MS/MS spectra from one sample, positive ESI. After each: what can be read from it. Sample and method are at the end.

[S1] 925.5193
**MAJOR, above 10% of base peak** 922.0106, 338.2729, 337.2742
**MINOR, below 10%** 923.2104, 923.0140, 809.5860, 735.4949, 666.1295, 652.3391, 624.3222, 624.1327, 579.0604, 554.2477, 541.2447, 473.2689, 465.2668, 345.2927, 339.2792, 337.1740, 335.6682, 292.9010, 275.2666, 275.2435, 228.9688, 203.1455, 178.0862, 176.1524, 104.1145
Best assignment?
Tentatively CCCCCC=CCC=CCCCCCCCC(=O)OCC(O)COP(=O)(O)OCC(O)COP(=O)(O)OCC(O)COC(=O)CCCCCCCC=CCC=CCCCCC or a related isomer (C45H82O15P2, [M+H]+). Eluted at 7.9 min.
Ranked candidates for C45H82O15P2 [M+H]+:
43% CCCCCC=CCC=CCCCCCCCC(=O)OCC(O)COP(=O)(O)OCC(O)COP(=O)(O)OCC(O)COC(=O)CCCCCCCC=CCC=CCCCCC
5% DLCL 36:4, CCCCCC=CC=CCCCCCCCCC(=O)OCC(O)COP(=O)(O)OCC(O)COP(=O)(O)OCC(O)COC(=O)CCCCCCCCC=CC=CCCCCC
5% CCCCCC=CCC=CCC=CCCCCC(=O)OCC(O)COP(=O)(O)OCC(O)COP(=O)(O)OCC(O)COC(=O)CCCCCCCC=CCCCCCCCC
4% CCC=CCC=CCC=CCCCCCCCC(=O)OCC(O)COP(=O)(O)OCC(O)COP(=O)(O)OCC(O)COC(=O)CCCCCCCC=CCCCCCCCC
4% CCC=CCC=CCC=CCCCCCCCC(=O)OCC(O)COP(=O)(O)OCC(O)COP(=O)(O)OCC(O)COC(=O)CCCCCCCCCC=CCCCCCC
39% none of these
Fragment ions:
473.2689: C31H37O4+
465.2668: C26H43O3P2+
337.2742: C21H37O3+

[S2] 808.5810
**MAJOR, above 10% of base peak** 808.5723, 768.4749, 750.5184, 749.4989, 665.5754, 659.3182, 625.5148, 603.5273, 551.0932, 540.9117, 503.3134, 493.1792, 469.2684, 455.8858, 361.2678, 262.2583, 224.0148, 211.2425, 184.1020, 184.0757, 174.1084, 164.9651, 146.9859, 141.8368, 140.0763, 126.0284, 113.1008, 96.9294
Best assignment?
Ion formula probably C44H84NNaO8P+. Another ion of the same compound would help confirm this. Eluted at 8.2 min.

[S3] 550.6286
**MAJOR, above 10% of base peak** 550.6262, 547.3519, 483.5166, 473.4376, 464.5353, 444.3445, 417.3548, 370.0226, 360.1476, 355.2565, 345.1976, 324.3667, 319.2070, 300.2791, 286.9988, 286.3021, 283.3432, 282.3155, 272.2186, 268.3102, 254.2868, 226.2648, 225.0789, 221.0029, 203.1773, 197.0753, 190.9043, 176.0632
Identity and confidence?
Ion formula probably C38H80N+. Much of the strong signal is not assigned to this ion. Eluted at 12.8 min.

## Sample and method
Instrument: maXis
This injection: run type: pooled QC; method: C18 reverse phase, ESI positive, maXis impact HD
Dataset: GF vs. SPF Mouse Duodenum
Accession: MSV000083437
